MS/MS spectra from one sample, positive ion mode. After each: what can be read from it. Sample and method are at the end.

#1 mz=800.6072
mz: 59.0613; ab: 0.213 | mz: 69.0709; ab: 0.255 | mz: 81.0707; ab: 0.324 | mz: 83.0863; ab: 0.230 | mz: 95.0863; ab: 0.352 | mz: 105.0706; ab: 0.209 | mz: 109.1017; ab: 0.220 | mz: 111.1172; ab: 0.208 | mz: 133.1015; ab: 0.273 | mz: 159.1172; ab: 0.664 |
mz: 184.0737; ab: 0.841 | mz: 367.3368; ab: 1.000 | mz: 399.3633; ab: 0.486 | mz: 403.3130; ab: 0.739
Fragments with one fitting formula: 133.1015 C10H13+, 111.1172 C8H15+, 109.1017 C8H13+, 105.0706 C8H9+, 95.0863 C7H11+, 83.0863 C6H11+, 81.0707 C6H9+, 69.0709 C5H9+, 59.0613 C2H7N2+. Formula: undetermined. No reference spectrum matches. tR 16.5 min.

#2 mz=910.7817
mz: 67.0551; ab: 0.142; label: C5H7+ | mz: 79.0551; ab: 0.094; label: C6H7+ | mz: 81.0707; ab: 0.152; label: C6H9+ | mz: 82.0659; ab: 0.116 | mz: 91.0550; ab: 0.094; label: C7H7+ | mz: 95.0862; ab: 0.169; label: C7H11+ | mz: 109.1018; ab: 0.092; label: C8H13+ | mz: 262.2531; ab: 0.136; label: C18H32N+ | mz: 264.2688; ab: 1.000; label: C18H34N+ | mz: 265.2727; ab: 0.115 |
mz: 563.5039; ab: 0.091; label: C36H67O4+ | mz: 589.5203; ab: 0.096; label: C38H69O4+ | mz: 612.6082; ab: 0.160 | mz: 892.8490; ab: 0.187
Best ion formula, uncertain: C58H104NO6+. tR 16.4 min.

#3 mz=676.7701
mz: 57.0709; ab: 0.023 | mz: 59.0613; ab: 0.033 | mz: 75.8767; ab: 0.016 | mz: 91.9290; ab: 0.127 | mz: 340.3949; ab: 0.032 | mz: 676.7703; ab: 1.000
Fragments with one fitting formula: 59.0613 C2H7N2+, 57.0709 C4H9+. Formula: undetermined. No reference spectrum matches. tR 16.6 min.

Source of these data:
Organism: Homo sapiens
Acquired on: Q-Exactive
Preparation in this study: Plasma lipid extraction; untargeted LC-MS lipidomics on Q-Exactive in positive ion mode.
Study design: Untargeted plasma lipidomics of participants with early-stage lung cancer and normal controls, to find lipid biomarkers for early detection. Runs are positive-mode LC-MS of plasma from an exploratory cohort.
Method: positive mode LC-MS, Q-Exactive
Clinical group: normal control
Material: plasma
Title: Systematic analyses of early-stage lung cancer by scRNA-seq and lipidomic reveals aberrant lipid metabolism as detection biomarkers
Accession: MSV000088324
